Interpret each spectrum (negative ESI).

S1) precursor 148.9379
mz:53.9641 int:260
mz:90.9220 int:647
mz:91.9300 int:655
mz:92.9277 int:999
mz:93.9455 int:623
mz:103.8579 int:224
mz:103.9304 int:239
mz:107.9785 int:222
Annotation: Reads as inorganic or metal-containing ion. (p = 0.80) The spectrum may be mixed. tR 39.4 min. Energy setting: 21.5.

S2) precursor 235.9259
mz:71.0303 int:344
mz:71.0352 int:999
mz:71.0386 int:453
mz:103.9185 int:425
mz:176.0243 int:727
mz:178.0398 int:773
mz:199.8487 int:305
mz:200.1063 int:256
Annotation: Reads as inorganic or metal-containing ion. This scan alone may not settle the call. (p = 0.78). tR 39.4 min. Energy setting: 21.5.

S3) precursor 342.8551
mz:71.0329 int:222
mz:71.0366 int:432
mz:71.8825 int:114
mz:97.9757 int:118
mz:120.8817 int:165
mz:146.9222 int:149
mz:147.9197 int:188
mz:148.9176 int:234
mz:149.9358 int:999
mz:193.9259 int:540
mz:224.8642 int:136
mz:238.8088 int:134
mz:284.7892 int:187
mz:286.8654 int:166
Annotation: Reads as inorganic or metal-containing ion. (p = 0.80). tR 39.5 min. Energy setting: 21.5.

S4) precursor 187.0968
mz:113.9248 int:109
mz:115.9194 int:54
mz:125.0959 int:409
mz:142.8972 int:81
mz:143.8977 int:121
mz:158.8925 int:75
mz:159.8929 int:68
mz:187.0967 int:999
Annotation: Reads as inorganic or metal-containing ion. This scan alone may not settle the call. (p = 0.78). tR 39.4 min. Energy setting: 21.5.

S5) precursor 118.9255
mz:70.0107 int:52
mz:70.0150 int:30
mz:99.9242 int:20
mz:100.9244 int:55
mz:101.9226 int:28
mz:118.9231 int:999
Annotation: Reads as inorganic or metal-containing ion. (p = 0.80). tR 39.4 min. Energy setting: 21.5.

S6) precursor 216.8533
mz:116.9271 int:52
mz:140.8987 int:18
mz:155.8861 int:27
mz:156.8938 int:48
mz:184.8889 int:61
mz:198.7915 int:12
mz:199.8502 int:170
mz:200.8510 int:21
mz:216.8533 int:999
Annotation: Reads as inorganic or metal-containing ion. (p = 0.80). tR 39.4 min. Energy setting: 21.5.

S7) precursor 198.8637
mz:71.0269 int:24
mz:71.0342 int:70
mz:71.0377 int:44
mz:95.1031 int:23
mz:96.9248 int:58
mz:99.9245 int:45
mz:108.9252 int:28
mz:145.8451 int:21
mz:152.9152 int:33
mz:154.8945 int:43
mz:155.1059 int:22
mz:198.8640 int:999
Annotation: Reads as inorganic or metal-containing ion. (p = 0.80). tR 39.5 min. Energy setting: 21.5.

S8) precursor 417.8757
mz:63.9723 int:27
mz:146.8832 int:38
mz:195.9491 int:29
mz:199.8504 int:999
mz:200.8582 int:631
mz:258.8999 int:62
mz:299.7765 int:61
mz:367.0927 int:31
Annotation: Reads as inorganic or metal-containing ion. (p = 0.80). tR 39.4 min. Energy setting: 21.5.

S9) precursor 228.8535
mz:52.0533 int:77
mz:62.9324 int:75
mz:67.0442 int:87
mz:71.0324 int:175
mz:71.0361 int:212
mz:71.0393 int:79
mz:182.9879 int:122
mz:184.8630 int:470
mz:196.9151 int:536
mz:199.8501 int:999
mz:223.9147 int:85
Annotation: Reads as inorganic or metal-containing ion. (p = 0.80) The spectrum may be mixed. tR 39.5 min. Energy setting: 21.5.

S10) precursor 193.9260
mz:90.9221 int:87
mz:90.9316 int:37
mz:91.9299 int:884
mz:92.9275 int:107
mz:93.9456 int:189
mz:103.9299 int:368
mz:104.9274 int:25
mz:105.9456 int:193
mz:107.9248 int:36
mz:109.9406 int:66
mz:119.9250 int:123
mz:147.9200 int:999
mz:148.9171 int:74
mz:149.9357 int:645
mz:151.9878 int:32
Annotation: Reads as inorganic or metal-containing ion. (p = 0.80). tR 39.5 min. Energy setting: 21.5.

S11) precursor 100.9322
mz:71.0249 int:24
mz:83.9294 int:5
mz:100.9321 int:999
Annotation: Reads as inorganic or metal-containing ion. This scan alone may not settle the call. (p = 0.78). tR 39.5 min. Energy setting: 21.5.

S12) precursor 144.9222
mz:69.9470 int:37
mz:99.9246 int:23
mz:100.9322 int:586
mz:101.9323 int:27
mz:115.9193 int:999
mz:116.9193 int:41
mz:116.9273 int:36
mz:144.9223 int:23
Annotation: Reads as inorganic or metal-containing ion. (p = 0.80). tR 39.4 min. Energy setting: 21.5.

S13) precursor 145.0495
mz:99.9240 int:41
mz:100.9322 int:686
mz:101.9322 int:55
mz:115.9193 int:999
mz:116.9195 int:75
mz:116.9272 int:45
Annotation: Reads as inorganic or metal-containing ion. (p = 0.80) The spectrum may be mixed. tR 39.4 min. Energy setting: 21.5.

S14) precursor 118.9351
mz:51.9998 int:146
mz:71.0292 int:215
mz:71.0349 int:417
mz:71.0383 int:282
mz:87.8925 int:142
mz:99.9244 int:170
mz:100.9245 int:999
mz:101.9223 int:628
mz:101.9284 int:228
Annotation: Reads as inorganic or metal-containing ion. This scan alone may not settle the call. (p = 0.78) The spectrum may be mixed. tR 39.4 min. Energy setting: 21.5.

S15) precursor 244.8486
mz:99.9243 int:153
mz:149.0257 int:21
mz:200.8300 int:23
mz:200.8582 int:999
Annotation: Reads as inorganic or metal-containing ion. This scan alone may not settle the call. (p = 0.78). tR 39.4 min. Energy setting: 21.5.

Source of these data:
Sample origin: Solanum lycopersicum
Mass spectrometer: Thermo Q Exactive Plus Orbitrap
Preparation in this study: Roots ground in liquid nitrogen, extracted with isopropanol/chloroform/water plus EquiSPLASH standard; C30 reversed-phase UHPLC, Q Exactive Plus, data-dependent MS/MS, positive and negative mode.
Treatment: control (no waterlogging)
Extract: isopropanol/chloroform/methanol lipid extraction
Strain: Moneymaker
Material: roots
Method: C30 reversed phase, negative mode
Project: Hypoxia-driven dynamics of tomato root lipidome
